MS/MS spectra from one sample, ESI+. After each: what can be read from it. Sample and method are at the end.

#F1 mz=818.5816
VERY STRONG, above 50% of base peak: m/z 184.0723 [C5H15NO4P+]
STRONG, 15-50%: m/z 629.5440, 631.5726
MEDIUM, 4-15%: m/z 784.5984, 633.5108 [C39H69O6+ (loss of C5H16NO4P)], 632.5626 [C40H74NO4+ (loss of C4H11O6P)], 171.0797 [C12H11O+], 369.3536 [C27H45+], 719.9366, 125.0007 [C2H6O4P+], 658.4137, 645.5735, 352.2897, 409.9136, 634.5417, 785.5784, 342.2981 [C20H40NO3+], 474.1596
What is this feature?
Tentatively the lipid PC 36:2;O2 (C44H84NO10P, [M+H]+). A better scan would help confirm this. Elutes at 12.2 min.

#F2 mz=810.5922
VERY STRONG, above 50% of base peak: m/z 184.0723 [C5H15NO4P+]
STRONG, 15-50%: m/z 207.9962
MEDIUM, 4-15%: m/z 146.9814, 627.5211, 341.2985, 185.0757, 120.9677 [C2H2O4P+], 750.5143, 342.2964 [C20H40NO3+], 808.5763, 629.5472 [C41H73O4+ (loss of C5H12NO4P)], 84.0861, 191.1741, 125.0015, 552.4474, 289.2460, 119.0867, 617.0222
What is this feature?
Tentative composition C46H85NO8P+. Elutes at 12.5 min.

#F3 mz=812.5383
VERY STRONG, above 50% of base peak: m/z 184.0727 [C5H15NO4P+]
STRONG, 15-50%: m/z 207.9979, 629.5472 [C41H73O4+ (loss of C3H6NO6P)]
MEDIUM, 4-15%: m/z 120.9632, 627.5237, 812.5433 [precursor], 628.5373 [C37H75NO4P+ (loss of C7H4O6)], 630.5464 [C40H72NO4+ (loss of C4H7O6P)], 185.0739, 341.3024 [C21H41O3+], 552.5278, 631.5408, 810.6010, 522.2645
Annotation?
Probably PS 38:4, C44H78NO10P, as [M+H]+. Elutes at 12.5 min.

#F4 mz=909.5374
VERY STRONG, above 50% of base peak: m/z 283.0196
STRONG, 15-50%: m/z 909.5420 [precursor], 284.0192
MEDIUM, 4-15%: m/z 184.0714, 907.5278, 649.5116, 286.9865, 627.5285, 650.5238, 341.3030 [C21H41O3+], 305.9800, 628.5518, 201.1694, 629.5402, 667.5211, 834.6324, 339.1608 [C21H23O4+], 185.0841
What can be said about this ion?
Ion C47H83NaO13P+, likely [M+Na]+ of C47H83O13P; structure open. A better scan would help confirm this. Elutes at 12.6 min.

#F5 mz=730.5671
VERY STRONG, above 50% of base peak: m/z 184.0737
STRONG, 15-50%: m/z 339.2862 [C21H39O3+]
MEDIUM, 4-15%: m/z 591.5411 [C35H76O4P+ (loss of C6H5NO3)], 591.3312, 185.0750, 98.9836 [H4O4P+], 175.1173, 177.1219, 308.2862, 714.9896, 125.0017, 185.0517, 341.3060 [C21H41O3+], 571.1746, 674.0416, 311.2691, 470.3751 [C27H53NO3P+], 504.3549
What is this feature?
Tentative composition C41H81NO7P+. Elutes at 12.6 min.

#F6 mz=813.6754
VERY STRONG, above 50% of base peak: m/z 184.0733 [C5H15NO4P+]
STRONG, 15-50%: m/z 207.9971, 629.5486
MEDIUM, 4-15%: m/z 628.5414 [C37H75NO4P+ (loss of C10H19NO2)], 627.5395, 124.9968 [C4HN2O3+], 341.2965, 630.5475, 185.0760, 98.9909, 723.5021
Identity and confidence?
Ion C47H94N2O6P+, likely [M+H]+ of C47H93N2O6P; structure open. A better scan would help confirm this. Elutes at 12.6 min.

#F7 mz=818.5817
VERY STRONG, above 50% of base peak: m/z 184.0717 [C5H15NO4P+]
STRONG, 15-50%: m/z 631.5635 [C41H75O4+ (loss of C3H10NO6P)], 185.0733, 630.5570 [C37H77NO4P+ (loss of C7H8O6)]
MEDIUM, 4-15%: m/z 186.0728, 633.5809 [C41H77O4+ (loss of C3H8NO6P)], 182.0614, 341.3040 [C21H41O3+], 342.3056, 288.2352, 635.5741 [C37H80O5P+ (loss of C7H5NO5)], 157.0993, 577.8149, 632.5687, 208.0076, 514.8953, 540.6530, 95.0121 [C5H3O2+]
Annotation?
Tentatively the lipid PC 36:2;O2 (C44H84NO10P, [M+H]+). A better scan would help confirm this. Elutes at 12.7 min.

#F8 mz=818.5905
VERY STRONG, above 50% of base peak: m/z 184.0725 [C5H15NO4P+]
STRONG, 15-50%: m/z 631.5679 [C41H75O4+ (loss of C3H10NO6P)], 633.5831 [C41H77O4+ (loss of C3H8NO6P)]
MEDIUM, 4-15%: m/z 629.5436, 185.0724, 300.2964, 632.5746 [C37H79NO4P+ (loss of C7H6O6)], 630.5535 [C37H77NO4P+ (loss of C7H8O6)], 815.5331, 784.5750, 124.9974, 186.0849, 242.9894 [C5H8O9P+], 265.2639, 673.6489, 166.0693 [C5H12NO5+], 93.0685 [C7H9+], 258.9089
Best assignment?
Tentatively the lipid PS 38:1 (C44H84NO10P, [M+H]+). Elutes at 12.7 min.

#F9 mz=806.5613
VERY STRONG, above 50% of base peak: m/z 184.0719 [C5H15NO4P+]
MEDIUM, 4-15%: m/z 185.0789 [C9H13O4+], 146.9808, 622.4822, 589.7208, 261.1844 [C17H25O2+], 478.2333 [C25H37NO6P+], 662.6196, 124.9995 [C2H6O4P+], 747.4987 [C43H72O8P+ (loss of C3H9N)], 277.2324, 472.7565, 186.0725, 136.1185, 465.3643, 620.4644 [C33H67NO7P+ (loss of C13H14O)], 648.5098 [C39H71NO4P+ (loss of C7H10O4)], 86.0946
Annotation?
Ion C46H81NO8P+, likely [M+H]+ of C46H80NO8P; structure open. Elutes at 12.7 min.

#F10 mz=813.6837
VERY STRONG, above 50% of base peak: m/z 184.0726 [C5H15NO4P+]
STRONG, 15-50%: m/z 207.9971
MEDIUM, 4-15%: m/z 629.5537, 627.5328, 185.0739, 628.5343, 341.3050, 630.5435, 294.2877, 120.9645, 631.5630, 146.9814, 186.0753, 810.5988
What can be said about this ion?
Ion C47H94N2O6P+, likely [M+H]+ of C47H93N2O6P; structure open. Likely class: Sphingolipids. Elutes at 12.7 min.

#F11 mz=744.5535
VERY STRONG, above 50% of base peak: m/z 184.0730 [C5H15NO4P+]
STRONG, 15-50%: m/z 603.5334 [C39H71O4+ (loss of C2H8NO4P)], 601.5197 [C39H69O4+ (loss of C2H10NO4P)], 605.5373
MEDIUM, 4-15%: m/z 606.5539, 123.1122, 604.5365, 741.5461, 185.0701, 263.2377 [C18H31O+], 168.0659 [C8H10NO3+], 602.5181, 330.8050, 433.2283, 124.9941, 442.2432, 240.2394, 310.3201
Identity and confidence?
Tentative composition C41H79NO8P+. Likely class: Glycerophospholipids. Elutes at 12.9 min.

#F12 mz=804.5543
VERY STRONG, above 50% of base peak: m/z 184.0723 [C5H15NO4P+]
STRONG, 15-50%: m/z 621.4780
MEDIUM, 4-15%: m/z 146.9804, 804.5428 [precursor], 617.5308, 745.4756 [C43H70O8P+ (loss of C3H9N)], 622.4913, 802.5587, 620.5643, 623.4847, 124.9998 [C2H6O4P+], 618.5523, 746.4959, 389.2950, 707.6064, 789.9398, 165.1525, 185.0758
Which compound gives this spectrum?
Ion C46H79NO8P+, likely [M+H]+ of C46H78NO8P; structure open. Likely class: Glycerophospholipids. Elutes at 13.0 min.

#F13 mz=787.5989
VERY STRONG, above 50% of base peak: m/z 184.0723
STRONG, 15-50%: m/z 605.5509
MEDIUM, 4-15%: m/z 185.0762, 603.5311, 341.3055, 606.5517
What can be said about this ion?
Tentative composition C44H85NO8P+. What was isolated is the M+1 isotope of that ion. Elutes at 13.0 min.

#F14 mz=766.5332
VERY STRONG, above 50% of base peak: m/z 184.0734 [C5H15NO4P+], 625.5176 [C41H69O4+ (loss of C2H8NO4P)], 339.2849, 627.5297
STRONG, 15-50%: m/z 628.5332, 626.5173, 341.3072, 121.1021 [C9H13+], 146.9837 [C4H4O4P+], 203.1723, 133.0994 [C10H13+], 577.5045, 123.1179 [C9H15+], 185.0752, 623.5005, 361.2628, 189.1680, 624.4956
Best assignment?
Tentative composition C43H77NO8P+. Likely class: Glycerophospholipids. Elutes at 13.2 min.

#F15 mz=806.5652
VERY STRONG, above 50% of base peak: m/z 184.0723 [C5H15NO4P+]
STRONG, 15-50%: m/z 146.9811
MEDIUM, 4-15%: m/z 185.0733, 750.5121, 804.5538, 284.0004, 622.4711, 760.5043, 623.5095, 601.5063, 747.4896 [C43H72O8P+ (loss of C3H9N)]
Annotation?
Ion C46H81NO8P+, likely [M+H]+ of C46H80NO8P; structure open. Likely class: Glycerophospholipids. Elutes at 13.3 min.

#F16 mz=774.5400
VERY STRONG, above 50% of base peak: m/z 184.0720 [C5H15NO4P+]
STRONG, 15-50%: m/z 385.2739 [C25H37O3+], 390.2713, 195.0024
MEDIUM, 4-15%: m/z 171.1162 [C13H15+], 633.5253 [C43H69O3+ (loss of C2H8NO4P)], 772.5961, 185.0713, 98.9870, 409.2653, 629.5355, 706.6805, 91.0559, 731.5015 [C43H72O7P+ (loss of C2H5N)], 386.2678, 147.1130, 198.9793 [C7H4O5P+], 134.0713
What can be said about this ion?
Tentative composition C45H77NO7P+. Likely class: Glycerophospholipids. Elutes at 13.3 min.

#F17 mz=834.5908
VERY STRONG, above 50% of base peak: m/z 184.0715 [C5H15NO4P+]
STRONG, 15-50%: m/z 651.5301
MEDIUM, 4-15%: m/z 575.5135, 652.5392, 577.4965, 653.5469, 773.6133, 109.1020 [C8H13+], 609.5162, 119.0866, 185.0729, 385.2921 [C22H41O5+], 425.2249, 151.1523, 207.9979, 294.2298, 341.3031 [C21H41O3+], 189.1296
Best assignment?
Probably PC 40:6, C48H84NO8P, as [M+H]+. A better scan would help confirm this. Elutes at 13.4 min.

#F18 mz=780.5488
VERY STRONG, above 50% of base peak: m/z 184.0721 [C5H15NO4P+]
STRONG, 15-50%: m/z 146.9815
MEDIUM, 4-15%: m/z 780.5497 [precursor], 125.0012, 597.4833, 637.5859, 723.4901 [C41H72O8P+ (loss of C3H7N)], 722.4683 [C40H69NO8P+ (loss of C4H10)], 721.4746 [C41H70O8P+ (loss of C3H9N)], 637.5524 [C43H73O3+ (loss of CH6NO5P)]
What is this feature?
Ion C44H79NO8P+, likely [M+H]+ of C44H78NO8P; structure open. Likely class: Glycerophospholipids. Elutes at 13.5 min.

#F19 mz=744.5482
VERY STRONG, above 50% of base peak: m/z 184.0716 [C5H15NO4P+]
STRONG, 15-50%: m/z 603.5297 [C39H71O4+ (loss of C2H8NO4P)], 605.5530 [C39H73O4+ (loss of C2H6NO4P)], 601.5191 [C39H69O4+ (loss of C2H10NO4P)], 602.5135 [C38H68NO4+ (loss of C3H11O4P)], 385.2753
MEDIUM, 4-15%: m/z 109.1019 [C8H13+], 604.5295 [C38H70NO4+ (loss of C3H9O4P)], 632.5181, 308.2882, 263.2382 [C18H31O+], 606.5436 [C38H72NO4+ (loss of C3H7O4P)], 364.2661, 185.0764, 744.5452 [precursor], 204.0818 [C15H10N+], 197.1309, 107.0886
What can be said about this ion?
Tentative composition C41H79NO8P+. Likely class: Glycerophospholipids. Elutes at 13.5 min.

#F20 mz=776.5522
VERY STRONG, above 50% of base peak: m/z 184.0725 [C5H15NO4P+], 385.2709
STRONG, 15-50%: m/z 392.2905, 386.2746, 637.5568 [C43H73O3+ (loss of C2H6NO4P)], 390.2813, 721.4694, 601.5001, 121.1020 [C9H13+], 774.5707, 634.5011
MEDIUM, 4-15%: m/z 151.1449, 279.8331, 159.1112, 322.3600, 414.1513, 308.2931 [C20H38NO+], 580.5880
What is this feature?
Tentative composition C45H79NO7P+. A better scan would help confirm this. Elutes at 13.7 min.

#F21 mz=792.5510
VERY STRONG, above 50% of base peak: m/z 605.5480 [C39H73O4+ (loss of C6H6NO4P)], 184.0714 [C5H15NO4P+], 606.5538
STRONG, 15-50%: m/z 651.5402, 653.5477 [C43H73O4+ (loss of C2H6NO4P)], 185.0752, 341.3090, 155.0134, 790.5344, 267.2555, 788.5870, 164.0099 [C4H7NO4P+], 604.5450, 652.5364 [C39H75NO4P+ (loss of C6H4O4)], 649.5219 [C43H69O4+ (loss of C2H10NO4P)], 650.5078
MEDIUM, 4-15%: m/z 607.5416, 748.4846 [C42H71NO8P+ (loss of C3H8)]
What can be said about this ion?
Tentative composition C45H79NO8P+. Elutes at 13.8 min.

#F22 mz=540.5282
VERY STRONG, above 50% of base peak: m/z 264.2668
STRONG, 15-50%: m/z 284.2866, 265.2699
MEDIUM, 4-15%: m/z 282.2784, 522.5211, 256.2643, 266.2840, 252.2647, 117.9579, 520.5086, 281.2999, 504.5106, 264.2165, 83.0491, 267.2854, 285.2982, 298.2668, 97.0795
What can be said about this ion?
Tentatively the lipid Cer 34:1;O2 (C34H67NO3, [M+H]+). What was isolated is the M+2 isotope of that ion. Elutes at 13.8 min.

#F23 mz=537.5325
VERY STRONG, above 50% of base peak: m/z 282.2787 [C18H36NO+]
STRONG, 15-50%: m/z 264.2683 [C18H34N+], 299.3030 [C18H39N2O+], 283.2818, 281.2951 [C18H37N2+]
MEDIUM, 4-15%: m/z 300.3081, 252.2719, 256.2630 [C16H34NO+], 284.2971, 265.2707, 95.0897, 130.0212, 182.8087, 284.8058, 169.0320
Which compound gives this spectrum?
The ion is C34H69N2O2+. A better scan would help confirm this. Elutes at 13.9 min.
Chance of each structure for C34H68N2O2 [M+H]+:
  N-(1-amino-3-hydroxyoctadec-4-en-2-yl)hexadecanamide, CCCCCCCCCCCCCC=CC(O)C(CN)NC(=O)CCCCCCCCCCCCCCC: 0.06
  N-[2-(hexadecanoylamino)ethyl]hexadecanamide, CCCCCCCCCCCCCCCC(=O)NCCNC(=O)CCCCCCCCCCCCCCC: 0.05
  something else: 0.89

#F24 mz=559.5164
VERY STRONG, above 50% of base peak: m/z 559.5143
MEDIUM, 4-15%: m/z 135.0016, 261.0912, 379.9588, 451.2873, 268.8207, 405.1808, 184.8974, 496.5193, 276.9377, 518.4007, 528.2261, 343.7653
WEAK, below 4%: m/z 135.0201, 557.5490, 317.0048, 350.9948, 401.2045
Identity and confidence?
The ion is C34H68N2NaO2+. Another ion of the same compound would help confirm this. Elutes at 14.0 min.

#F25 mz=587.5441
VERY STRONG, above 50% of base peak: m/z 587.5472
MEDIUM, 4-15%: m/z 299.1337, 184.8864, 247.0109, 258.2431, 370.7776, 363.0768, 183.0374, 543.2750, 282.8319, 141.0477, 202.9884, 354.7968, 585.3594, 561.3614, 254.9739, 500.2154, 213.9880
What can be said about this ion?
Tentative composition C36H72N2NaO2+. Another ion of the same compound would help confirm this. Elutes at 14.4 min.

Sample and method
Organism: Homo sapiens
Mass spectrometer: maXis
Sample metadata: method: aqueous extract, maXis; material: gastrointestinal mucosal biopsy or stool
Data set: Human dataset
